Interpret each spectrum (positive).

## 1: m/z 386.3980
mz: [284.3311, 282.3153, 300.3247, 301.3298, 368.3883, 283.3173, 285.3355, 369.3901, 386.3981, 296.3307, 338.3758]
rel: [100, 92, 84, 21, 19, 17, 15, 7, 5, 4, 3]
ion: ["C19H42N+ (C5H10O2 lost)", "C19H40N+ (C5H12O2 lost)", null, null, "C24H50NO+ (H2O lost)", null, null, null, "C24H52NO2+ (precursor)", "C20H42N+ (C4H10O2 lost)", null]
Call: Ion formula probably C24H52NO2+. Another ion of the same compound would help confirm this. RT = 560 s

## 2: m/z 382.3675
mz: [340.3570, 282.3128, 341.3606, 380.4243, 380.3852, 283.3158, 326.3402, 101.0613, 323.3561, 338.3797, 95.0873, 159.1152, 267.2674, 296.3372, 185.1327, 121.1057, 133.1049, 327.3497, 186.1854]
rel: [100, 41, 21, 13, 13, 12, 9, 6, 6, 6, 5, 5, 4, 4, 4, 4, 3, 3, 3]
ion: ["C22H46NO+ (C2H2O lost)", null, null, null, null, null, null, null, null, "C23H48N+ (CO2 lost)", null, null, "C18H35O+ (C6H13NO lost)", null, null, null, null, null, null]
Call: Ion formula C24H48NO2+; adduct and structure open. A better scan would help confirm this. RT = 558 s

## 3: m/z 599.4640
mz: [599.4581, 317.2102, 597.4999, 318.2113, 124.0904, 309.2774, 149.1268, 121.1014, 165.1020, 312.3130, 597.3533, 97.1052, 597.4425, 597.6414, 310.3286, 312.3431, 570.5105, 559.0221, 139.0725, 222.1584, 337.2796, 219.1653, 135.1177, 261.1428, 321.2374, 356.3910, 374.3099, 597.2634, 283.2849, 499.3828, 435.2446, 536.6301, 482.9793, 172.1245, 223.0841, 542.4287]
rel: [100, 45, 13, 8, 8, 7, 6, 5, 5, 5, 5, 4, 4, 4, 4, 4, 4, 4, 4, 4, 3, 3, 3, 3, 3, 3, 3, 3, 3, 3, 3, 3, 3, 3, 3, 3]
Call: Low-mass fragments fit 135.1177 C10H15+, 121.1014 C9H13+. RT = 564 s

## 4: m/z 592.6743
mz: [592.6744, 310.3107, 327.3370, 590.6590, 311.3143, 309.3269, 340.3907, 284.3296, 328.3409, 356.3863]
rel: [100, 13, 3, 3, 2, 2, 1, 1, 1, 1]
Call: Ion formula probably C41H86N+. RT = 562 s

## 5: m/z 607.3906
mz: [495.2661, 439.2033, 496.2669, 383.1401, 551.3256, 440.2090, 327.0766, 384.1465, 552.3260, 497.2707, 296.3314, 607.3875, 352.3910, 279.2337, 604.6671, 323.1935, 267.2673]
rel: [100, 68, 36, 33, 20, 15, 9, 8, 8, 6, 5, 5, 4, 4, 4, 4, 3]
ion: ["C30H40O4P+ (C8H16 lost)", "C26H32O4P+ (C12H24 lost)", null, "C22H24O4P+", null, null, null, null, null, null, null, "C38H56O4P+ (precursor)", null, null, null, null, null]
Call: Ion formula probably C38H56O4P+. A better scan would help confirm this. RT = 572 s

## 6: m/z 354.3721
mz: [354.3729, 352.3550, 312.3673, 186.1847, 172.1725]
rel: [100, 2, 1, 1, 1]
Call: Ion formula C23H48NO+; adduct and structure open. A better scan would help confirm this. RT = 558 s

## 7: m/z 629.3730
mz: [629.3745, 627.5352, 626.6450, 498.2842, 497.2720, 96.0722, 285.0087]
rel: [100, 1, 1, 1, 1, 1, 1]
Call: Ion formula probably C38H55NaO4P+. Another ion of the same compound would help confirm this. RT = 572 s

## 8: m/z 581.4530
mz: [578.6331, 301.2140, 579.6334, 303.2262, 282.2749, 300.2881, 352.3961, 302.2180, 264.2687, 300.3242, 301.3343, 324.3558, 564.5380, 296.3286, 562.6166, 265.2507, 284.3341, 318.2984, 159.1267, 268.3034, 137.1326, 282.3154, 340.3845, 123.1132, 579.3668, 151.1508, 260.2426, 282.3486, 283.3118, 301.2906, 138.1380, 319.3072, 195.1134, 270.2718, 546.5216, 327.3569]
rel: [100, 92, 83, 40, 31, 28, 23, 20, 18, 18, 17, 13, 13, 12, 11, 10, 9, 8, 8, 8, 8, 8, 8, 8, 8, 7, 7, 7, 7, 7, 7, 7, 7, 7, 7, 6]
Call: Ion formula C36H62NaO4+; adduct and structure open. A better scan would help confirm this. Some main peaks are unassigned, so the spectrum may be mixed. RT = 572 s

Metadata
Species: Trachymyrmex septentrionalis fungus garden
Acquired on: maXis
Study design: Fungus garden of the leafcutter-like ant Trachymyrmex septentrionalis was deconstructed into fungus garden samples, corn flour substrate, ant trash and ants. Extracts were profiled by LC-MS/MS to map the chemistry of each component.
Extract: dichloromethane:methanol 2:1
Method: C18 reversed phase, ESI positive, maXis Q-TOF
Material: fungus garden
Data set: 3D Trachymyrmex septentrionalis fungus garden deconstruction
